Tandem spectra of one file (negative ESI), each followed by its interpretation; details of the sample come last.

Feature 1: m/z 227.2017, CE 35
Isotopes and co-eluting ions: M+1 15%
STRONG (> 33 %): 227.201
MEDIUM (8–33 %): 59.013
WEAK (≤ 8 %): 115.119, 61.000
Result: Likely formula C14H28O2 ([M-H]-, ion C14H27O2-). Estimated probability 0.77. Retention time: 3.4 min.
Peak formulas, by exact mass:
- 59.013: C2H3O2-
- 227.201: C14H27O2- (precursor)
Structure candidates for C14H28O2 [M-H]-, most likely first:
- Dodecyl acetate, CCCCCCCCCCCCOC(C)=O: 25%
- not listed: 75%

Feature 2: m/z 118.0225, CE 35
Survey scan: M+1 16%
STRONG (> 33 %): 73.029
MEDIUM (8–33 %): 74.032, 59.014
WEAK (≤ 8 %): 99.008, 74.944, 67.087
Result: Ion formula probably C4H5O4-. The selected precursor is its M+1 isotope peak. Estimated probability 0.89. Retention time: 3.3 min.

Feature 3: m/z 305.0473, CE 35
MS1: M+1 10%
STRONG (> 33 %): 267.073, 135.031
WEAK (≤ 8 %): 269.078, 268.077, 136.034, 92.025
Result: Likely formula C10H13ClN4O5 ([M-H]-, ion C10H12ClN4O5-). The selected precursor is its M+2 isotope peak. Estimated probability 0.90. Retention time: 3.3 min.

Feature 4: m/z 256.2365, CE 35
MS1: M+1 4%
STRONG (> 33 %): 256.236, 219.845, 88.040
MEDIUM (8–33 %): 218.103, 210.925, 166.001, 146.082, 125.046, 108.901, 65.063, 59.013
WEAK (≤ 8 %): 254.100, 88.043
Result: The ion is C16H31O2-. The selected precursor is its M+1 isotope peak. Retention time: 3.3 min.

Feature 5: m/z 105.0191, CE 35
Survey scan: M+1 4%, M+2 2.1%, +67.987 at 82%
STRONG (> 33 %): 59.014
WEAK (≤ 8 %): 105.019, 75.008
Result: Ion formula probably C3H5O4-. Estimated probability 0.89. Retention time: 3.4 min.
Peak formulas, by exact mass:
- 59.014: C2H3O2-
- 105.019: C3H5O4- (precursor)

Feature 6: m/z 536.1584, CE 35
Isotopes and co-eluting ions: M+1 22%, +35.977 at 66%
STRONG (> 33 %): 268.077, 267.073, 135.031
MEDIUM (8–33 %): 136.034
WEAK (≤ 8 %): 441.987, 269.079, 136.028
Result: The ion is C20H23N8O10-. The selected precursor is its M+1 isotope peak. Estimated probability 0.97. Retention time: 3.3 min.

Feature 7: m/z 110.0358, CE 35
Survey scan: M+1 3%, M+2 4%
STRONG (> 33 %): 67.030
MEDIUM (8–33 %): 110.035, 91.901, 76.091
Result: Likely formula C4H5N3O ([M-H]-, ion C4H4N3O-). A better scan would help confirm this. Estimated probability 0.91. Retention time: 3.3 min.
Peak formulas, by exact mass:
- 67.030: C3H3N2-
- 110.035: C4H4N3O- (precursor)

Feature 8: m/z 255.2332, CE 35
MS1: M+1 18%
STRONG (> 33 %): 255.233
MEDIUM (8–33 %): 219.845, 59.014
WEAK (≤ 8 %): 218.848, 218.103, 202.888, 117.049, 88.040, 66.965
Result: Likely formula C16H32O2 ([M-H]-, ion C16H31O2-). Retention time: 3.4 min.

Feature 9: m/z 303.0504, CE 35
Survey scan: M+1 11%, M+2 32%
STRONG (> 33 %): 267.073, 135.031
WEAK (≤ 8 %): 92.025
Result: Likely Inosine, O=c1nc[nH]c2c1ncn2C1OC(CO)C(O)C1O (C10H12N4O5, [M+Cl]-). Estimated probability 0.78. Retention time: 3.3 min.
Peak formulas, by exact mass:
- 135.031: C5H3N4O- from *n1cnc2c(=O)nc[nH]c21
- 267.073: C10H11N4O5-
Structure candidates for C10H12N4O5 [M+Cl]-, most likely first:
- Inosine, O=c1nc[nH]c2c1ncn2C1OC(CO)C(O)C1O: 78%
- not listed: 22%

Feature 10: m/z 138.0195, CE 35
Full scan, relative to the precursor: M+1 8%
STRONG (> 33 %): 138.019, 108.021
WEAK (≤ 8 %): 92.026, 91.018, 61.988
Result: Likely formula C6H5NO3 ([M-H]-, ion C6H4NO3-). Retention time: 3.3 min.

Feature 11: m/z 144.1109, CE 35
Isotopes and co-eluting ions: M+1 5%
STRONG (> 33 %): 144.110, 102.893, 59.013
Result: Likely formula C8H16O2 ([M-H]-, ion C8H15O2-). The selected precursor is its M+1 isotope peak. Estimated probability 0.72. Retention time: 3.4 min.

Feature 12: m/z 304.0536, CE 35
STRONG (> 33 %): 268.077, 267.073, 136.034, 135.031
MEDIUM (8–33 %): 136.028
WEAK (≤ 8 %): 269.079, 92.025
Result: Likely formula C10H13ClN4O5 ([M-H]-, ion C10H12ClN4O5-). The selected precursor is its M+1 isotope peak. Estimated probability 0.90. Retention time: 3.3 min.

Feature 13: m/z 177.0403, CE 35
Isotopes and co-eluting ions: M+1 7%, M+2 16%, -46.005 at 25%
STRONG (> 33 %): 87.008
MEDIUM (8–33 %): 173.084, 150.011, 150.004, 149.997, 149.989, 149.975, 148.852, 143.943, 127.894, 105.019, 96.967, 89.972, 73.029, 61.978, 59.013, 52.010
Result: The ion is C6H9O6-. Much of the strong signal is not assigned to this ion. Retention time: 3.3 min.

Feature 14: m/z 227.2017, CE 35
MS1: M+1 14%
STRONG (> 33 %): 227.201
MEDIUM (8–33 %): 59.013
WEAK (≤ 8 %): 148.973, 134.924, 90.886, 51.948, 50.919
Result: The ion is C14H27O2-. Retention time: 3.3 min.

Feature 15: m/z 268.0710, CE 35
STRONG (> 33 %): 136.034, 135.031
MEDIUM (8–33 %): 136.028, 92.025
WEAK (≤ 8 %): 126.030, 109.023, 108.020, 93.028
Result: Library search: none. No confident formula. The spectrum may be mixed. Retention time: 3.4 min.

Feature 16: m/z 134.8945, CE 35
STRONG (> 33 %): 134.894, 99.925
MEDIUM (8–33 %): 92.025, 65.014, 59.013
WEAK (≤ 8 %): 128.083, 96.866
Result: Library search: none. No confident formula. Retention time: 3.3 min.

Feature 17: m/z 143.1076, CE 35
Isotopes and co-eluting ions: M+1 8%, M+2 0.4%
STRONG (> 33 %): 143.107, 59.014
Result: Likely formula C8H16O2 ([M-H]-, ion C8H15O2-). Estimated probability 0.74. Retention time: 3.3 min.
Peak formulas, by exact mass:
- 59.014: C2H3O2-
- 143.107: C8H15O2- (precursor)
Structure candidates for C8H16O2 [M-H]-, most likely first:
- Hexyl acetate, CCCCCCOC(C)=O: 25%
- not listed: 75%

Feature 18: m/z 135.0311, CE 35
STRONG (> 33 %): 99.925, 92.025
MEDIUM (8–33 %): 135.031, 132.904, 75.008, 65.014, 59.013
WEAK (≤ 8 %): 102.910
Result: Ion formula probably C5H3N4O-. A better scan would help confirm this. The spectrum may be mixed. Retention time: 3.3 min.

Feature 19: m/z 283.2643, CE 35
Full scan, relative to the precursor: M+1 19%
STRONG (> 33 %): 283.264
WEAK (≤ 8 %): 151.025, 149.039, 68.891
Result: Ion formula probably C18H35O2-. A better scan would help confirm this. Retention time: 3.3 min.

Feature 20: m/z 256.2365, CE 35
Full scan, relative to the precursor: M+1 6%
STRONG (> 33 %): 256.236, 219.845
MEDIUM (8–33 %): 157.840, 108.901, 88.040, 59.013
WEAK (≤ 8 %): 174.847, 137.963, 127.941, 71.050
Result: The ion is C16H31O2-. The selected precursor is its M+1 isotope peak. Retention time: 3.4 min.

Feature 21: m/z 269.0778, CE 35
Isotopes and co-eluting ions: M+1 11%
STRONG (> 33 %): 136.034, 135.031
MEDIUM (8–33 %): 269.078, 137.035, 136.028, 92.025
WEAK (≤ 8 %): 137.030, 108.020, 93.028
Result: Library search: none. No confident formula. Retention time: 3.4 min.

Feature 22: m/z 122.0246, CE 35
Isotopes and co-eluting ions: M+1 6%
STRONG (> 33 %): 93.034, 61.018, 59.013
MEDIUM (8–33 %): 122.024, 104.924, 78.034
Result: Ion formula probably C6H4NO2-. A better scan would help confirm this. Retention time: 3.4 min.

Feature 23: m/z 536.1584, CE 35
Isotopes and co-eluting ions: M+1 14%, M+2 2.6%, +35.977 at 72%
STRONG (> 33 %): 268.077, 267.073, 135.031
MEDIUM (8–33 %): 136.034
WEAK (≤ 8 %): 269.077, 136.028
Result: The ion is C20H23N8O10-. The selected precursor is its M+1 isotope peak. Estimated probability 0.97. Retention time: 3.4 min.

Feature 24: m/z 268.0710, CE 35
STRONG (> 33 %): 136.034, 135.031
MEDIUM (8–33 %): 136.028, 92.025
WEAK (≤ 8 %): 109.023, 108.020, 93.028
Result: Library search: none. No confident formula. The spectrum may be mixed. Retention time: 3.3 min.

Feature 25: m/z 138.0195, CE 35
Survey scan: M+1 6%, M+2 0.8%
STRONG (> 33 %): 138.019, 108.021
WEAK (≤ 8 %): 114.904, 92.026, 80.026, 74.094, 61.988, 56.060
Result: Likely formula C6H5NO3 ([M-H]-, ion C6H4NO3-). Retention time: 3.3 min.

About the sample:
Sample origin: Vibrio cholerae
Mass spectrometer: Thermo Fusion Orbitrap
Material: bacterial cells
Strain: N16961 background
Method: hilic neg
Sample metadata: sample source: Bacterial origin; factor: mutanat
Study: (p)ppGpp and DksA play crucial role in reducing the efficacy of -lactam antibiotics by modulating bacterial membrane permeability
